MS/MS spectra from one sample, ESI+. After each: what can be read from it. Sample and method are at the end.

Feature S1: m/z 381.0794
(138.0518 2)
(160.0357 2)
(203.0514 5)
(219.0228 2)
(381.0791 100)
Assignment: The ion is C15H18NaO10+. A better scan would help confirm this. Retention 0.3 min.

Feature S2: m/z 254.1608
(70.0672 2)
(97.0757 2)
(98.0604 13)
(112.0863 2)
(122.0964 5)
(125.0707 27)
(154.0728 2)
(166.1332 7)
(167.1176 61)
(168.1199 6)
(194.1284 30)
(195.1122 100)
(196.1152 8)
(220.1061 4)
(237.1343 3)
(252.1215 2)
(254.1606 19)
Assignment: [M+H]+ of C11H19N5O2; a weak lead is Verpacamide A, NC(N)=NCCCC1NC(=O)C2CCCN2C1=O or something close to it. Retention 0.4 min.
Peak formulas, by exact mass: m/z 254.1606 precursor | m/z 195.1122 C10H15N2O2+ (loss of CH5N3) | m/z 194.1284 C10H16N3O+ (loss of CH4N2O) | m/z 167.1176 C9H15N2O+ (loss of C2H5N3O) | m/z 166.1332 C9H16N3+ (loss of C2H4N2O2) | m/z 125.0707 C6H9N2O+ | m/z 122.0964 C8H12N+ | m/z 98.0604 C5H8NO+
Ranked candidates for C11H19N5O2 [M+H]+: 0.58 Verpacamide A, NC(N)=NCCCC1NC(=O)C2CCCN2C1=O | 0.42 something else

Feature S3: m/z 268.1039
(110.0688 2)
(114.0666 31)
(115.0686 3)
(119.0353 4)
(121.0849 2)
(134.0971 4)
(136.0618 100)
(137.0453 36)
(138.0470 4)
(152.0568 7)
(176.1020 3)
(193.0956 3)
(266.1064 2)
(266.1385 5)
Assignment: [M+H]+ of C10H13N5O4, probably Adenosine, Nc1ncnc2c1ncn2C1OC(CO)C(O)C1O. Retention 0.4 min.
Peak formulas, by exact mass: m/z 152.0568 C5H6N5O+ | m/z 137.0453 C5H5N4O+ | m/z 136.0618 C5H6N5+ protonated adenine | m/z 114.0666 C4H8N3O+
Ranked candidates for C10H13N5O4 [M+H]+: 0.81 Adenosine, Nc1ncnc2c1ncn2C1OC(CO)C(O)C1O | 0.19 something else

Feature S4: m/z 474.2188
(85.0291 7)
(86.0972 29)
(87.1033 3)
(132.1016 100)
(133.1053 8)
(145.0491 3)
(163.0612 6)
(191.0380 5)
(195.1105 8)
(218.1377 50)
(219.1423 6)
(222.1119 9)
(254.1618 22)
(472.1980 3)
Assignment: Likely formula C19H31N5O9 ([M+H]+, ion C19H32N5O9+). Likely class: Polypeptides. A better scan would help confirm this. Retention 0.4 min.
Peak formulas, by exact mass: m/z 254.1618 C11H20N5O2+ | m/z 222.1119 C12H16NO3+ | m/z 218.1377 C10H20NO4+ | m/z 163.0612 C7H7N4O+ | m/z 132.1016 C6H14NO2+ | m/z 86.0972 C5H12N+ | m/z 85.0291 C4H5O2+
Ranked candidates for C19H31N5O9 [M+H]+: 0.14 CC(C)C(N)C(=O)NC(CC(=O)O)C(=O)NCC(=O)N1CCCC1C(=O)NC(CO)C(=O)O (in silico) | 0.86 something else

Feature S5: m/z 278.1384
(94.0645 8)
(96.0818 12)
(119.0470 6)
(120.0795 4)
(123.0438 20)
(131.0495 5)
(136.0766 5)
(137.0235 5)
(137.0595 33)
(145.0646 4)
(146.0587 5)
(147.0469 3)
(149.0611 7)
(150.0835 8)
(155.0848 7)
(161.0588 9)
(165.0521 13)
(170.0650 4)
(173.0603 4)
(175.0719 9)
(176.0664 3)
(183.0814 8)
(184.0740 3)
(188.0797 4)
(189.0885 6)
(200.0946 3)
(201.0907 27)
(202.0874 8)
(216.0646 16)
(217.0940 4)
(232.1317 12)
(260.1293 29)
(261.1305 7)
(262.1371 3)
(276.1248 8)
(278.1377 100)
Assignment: The ion is C15H20NO4+. A better scan would help confirm this. Retention 0.5 min.

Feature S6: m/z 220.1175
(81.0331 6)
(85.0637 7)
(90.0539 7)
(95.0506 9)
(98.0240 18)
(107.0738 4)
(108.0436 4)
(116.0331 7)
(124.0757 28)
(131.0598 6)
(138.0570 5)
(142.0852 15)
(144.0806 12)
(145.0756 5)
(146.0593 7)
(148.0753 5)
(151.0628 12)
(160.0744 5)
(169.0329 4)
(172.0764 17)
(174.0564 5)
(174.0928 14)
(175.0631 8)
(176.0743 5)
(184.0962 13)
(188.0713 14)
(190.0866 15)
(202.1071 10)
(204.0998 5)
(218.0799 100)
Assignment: Tentative composition C9H18NO5+. Some main peaks are unassigned, so the spectrum may be mixed. Retention 0.6 min.

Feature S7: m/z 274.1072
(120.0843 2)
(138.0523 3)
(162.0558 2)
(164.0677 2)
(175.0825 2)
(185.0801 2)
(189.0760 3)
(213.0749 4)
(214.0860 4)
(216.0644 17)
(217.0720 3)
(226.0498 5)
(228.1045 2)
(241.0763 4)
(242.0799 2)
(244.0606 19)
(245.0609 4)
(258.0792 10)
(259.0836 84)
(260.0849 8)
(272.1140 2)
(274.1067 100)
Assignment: Likely formula C15H15NO4 ([M+H]+, ion C15H16NO4+). A better scan would help confirm this. Retention 0.7 min.
Peak formulas, by exact mass: m/z 274.1067 precursor | m/z 259.0836 C14H13NO4+• | m/z 244.0606 C13H10NO4+ (loss of C2H6) | m/z 226.0498 C13H8NO3+ (loss of C2H8O) | m/z 216.0644 C12H10NO3+ (loss of C3H6O) | m/z 214.0860 C13H12NO2+ (loss of C2H4O2)

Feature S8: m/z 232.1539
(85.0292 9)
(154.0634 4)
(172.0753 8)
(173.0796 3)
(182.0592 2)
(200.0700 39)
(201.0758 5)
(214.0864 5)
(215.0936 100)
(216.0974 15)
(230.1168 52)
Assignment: The ion is C11H22NO4+. A better scan would help confirm this. Some main peaks are unassigned, so the spectrum may be mixed. Retention 0.7 min.

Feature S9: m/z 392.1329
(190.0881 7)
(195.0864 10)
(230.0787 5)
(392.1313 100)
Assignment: Likely formula C17H23NO8 ([M+Na]+, ion C17H23NNaO8+). This ion alone may not settle the call. Retention 2.0 min.
Peak formulas, by exact mass: m/z 392.1313 precursor | m/z 230.0787 C11H13NNaO3+ | m/z 195.0864 C7H15O6+

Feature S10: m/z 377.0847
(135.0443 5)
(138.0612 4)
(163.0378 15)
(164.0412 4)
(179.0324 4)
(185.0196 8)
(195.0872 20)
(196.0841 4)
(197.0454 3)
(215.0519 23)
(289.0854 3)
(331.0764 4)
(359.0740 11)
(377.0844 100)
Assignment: Tentatively Chlorogenic Acid, O=C(C=Cc1ccc(O)c(O)c1)OC1CC(O)(C(=O)O)CC(O)C1O (C16H18O9, [M+Na]+). Likely class: Organooxygen compounds. A better scan would help confirm this. Retention 2.1 min.
Peak formulas, by exact mass: m/z 377.0844 precursor | m/z 359.0740 C16H16NaO8+ (loss of H2O) | m/z 215.0519 C7H12NaO6+ | m/z 163.0378 C9H7O3+ | m/z 135.0443 C8H7O2+
Ranked candidates for C16H18O9 [M+Na]+: 0.70 Chlorogenic Acid, O=C(C=Cc1ccc(O)c(O)c1)OC1CC(O)(C(=O)O)CC(O)C1O | 0.05 Cryptochlorogenic acid, O=C(C=Cc1ccc(O)c(O)c1)OC1C(O)CC(O)(C(=O)O)CC1O | 0.03 1-Caffeoylquinic acid, O=C(C=Cc1ccc(O)c(O)c1)OC1(C(=O)O)CC(O)C(O)C(O)C1 | 0.22 something else

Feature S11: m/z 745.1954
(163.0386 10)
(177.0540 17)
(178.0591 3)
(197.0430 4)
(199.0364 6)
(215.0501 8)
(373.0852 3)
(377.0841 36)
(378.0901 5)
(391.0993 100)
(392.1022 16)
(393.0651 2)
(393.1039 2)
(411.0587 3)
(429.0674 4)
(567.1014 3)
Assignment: Likely formula C33H38O18 ([M+Na]+, ion C33H38NaO18+). Retention 2.3 min.
Peak formulas, by exact mass: m/z 391.0993 C17H20NaO9+ | m/z 377.0841 C16H18NaO9+ | m/z 199.0364 C10H8NaO3+ | m/z 177.0540 C10H9O3+ | m/z 163.0386 C9H7O3+

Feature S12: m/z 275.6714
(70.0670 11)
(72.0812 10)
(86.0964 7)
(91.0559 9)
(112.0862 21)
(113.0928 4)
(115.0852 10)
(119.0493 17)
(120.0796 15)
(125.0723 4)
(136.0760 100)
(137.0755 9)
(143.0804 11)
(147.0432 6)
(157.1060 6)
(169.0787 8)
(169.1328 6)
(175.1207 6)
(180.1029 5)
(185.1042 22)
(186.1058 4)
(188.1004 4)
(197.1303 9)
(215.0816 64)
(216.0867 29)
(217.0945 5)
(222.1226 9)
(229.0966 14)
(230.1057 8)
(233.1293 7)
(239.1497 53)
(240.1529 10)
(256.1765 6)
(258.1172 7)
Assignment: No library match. No confident formula. Small ions: 72.0812 C4H10N+. Retention 3.2 min.

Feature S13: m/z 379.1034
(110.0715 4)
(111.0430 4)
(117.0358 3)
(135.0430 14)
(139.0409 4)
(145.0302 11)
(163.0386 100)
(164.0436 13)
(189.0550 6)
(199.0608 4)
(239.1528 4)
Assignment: The ion is C18H19O9+. A better scan would help confirm this. Retention 3.2 min.
Peak formulas, by exact mass: m/z 189.0550 C11H9O3+ | m/z 163.0386 C9H7O3+ | m/z 135.0430 C8H7O2+
Ranked candidates for C18H20O10 [M+H-H2O]+: 0.19 CC(=O)OC1CC(O)(C(=O)O)CC(OC(=O)C=Cc2ccc(O)c(O)c2)C1O | 0.16 CC(=O)OC1C(O)CC(O)(C(=O)O)CC1OC(=O)C=Cc1ccc(O)c(O)c1 | 0.65 something else

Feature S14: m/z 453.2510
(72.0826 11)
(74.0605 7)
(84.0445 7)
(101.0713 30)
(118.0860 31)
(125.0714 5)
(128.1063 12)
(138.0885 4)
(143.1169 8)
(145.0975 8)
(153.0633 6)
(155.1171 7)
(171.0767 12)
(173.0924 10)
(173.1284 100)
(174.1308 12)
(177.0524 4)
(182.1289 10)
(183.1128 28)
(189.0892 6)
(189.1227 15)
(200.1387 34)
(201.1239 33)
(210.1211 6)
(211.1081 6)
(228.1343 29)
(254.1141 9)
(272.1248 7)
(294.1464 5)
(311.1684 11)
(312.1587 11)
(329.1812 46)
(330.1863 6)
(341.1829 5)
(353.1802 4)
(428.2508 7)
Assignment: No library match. No confident formula. Small ions: 173.1284 C8H17N2O2+, 118.0860 C5H12NO2+, 101.0713 C4H9N2O+, 84.0445 C4H6NO+, 74.0605 C3H8NO+. Retention 3.4 min.

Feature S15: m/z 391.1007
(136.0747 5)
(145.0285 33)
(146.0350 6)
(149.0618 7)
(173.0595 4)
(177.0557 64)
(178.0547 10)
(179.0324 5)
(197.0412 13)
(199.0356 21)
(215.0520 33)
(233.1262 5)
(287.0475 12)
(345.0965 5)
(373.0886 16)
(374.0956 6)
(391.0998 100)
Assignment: The ion is C17H20NaO9+. Likely class: Cinnamic acids and derivatives. This ion alone may not settle the call. Retention 3.4 min.
Peak formulas, by exact mass: m/z 391.0998 precursor | m/z 373.0886 C17H18NaO8+ (loss of H2O) | m/z 215.0520 C7H12NaO6+ | m/z 199.0356 C10H8NaO3+ | m/z 197.0412 C7H10NaO5+ | m/z 173.0595 C11H9O2+ | m/z 145.0285 C9H5O2+

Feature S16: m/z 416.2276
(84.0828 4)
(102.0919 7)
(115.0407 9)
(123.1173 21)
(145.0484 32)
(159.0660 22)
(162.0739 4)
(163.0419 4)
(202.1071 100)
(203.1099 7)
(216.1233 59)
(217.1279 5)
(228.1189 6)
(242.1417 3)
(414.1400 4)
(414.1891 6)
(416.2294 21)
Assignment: Likely formula C20H33NO8 ([M+H]+, ion C20H34NO8+). A better scan would help confirm this. Retention 3.4 min.
Peak formulas, by exact mass: m/z 416.2294 precursor | m/z 216.1233 C10H18NO4+ | m/z 202.1071 C9H16NO4+ | m/z 159.0660 C7H11O4+ | m/z 123.1173 C9H15+ | m/z 102.0919 C5H12NO+

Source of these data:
Source given for the study: food metagenome
Mass spectrometer: maXis
This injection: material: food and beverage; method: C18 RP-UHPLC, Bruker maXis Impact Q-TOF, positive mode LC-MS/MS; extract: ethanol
Project: Global Foodomics dataset 3500
Keywords: food
Accession: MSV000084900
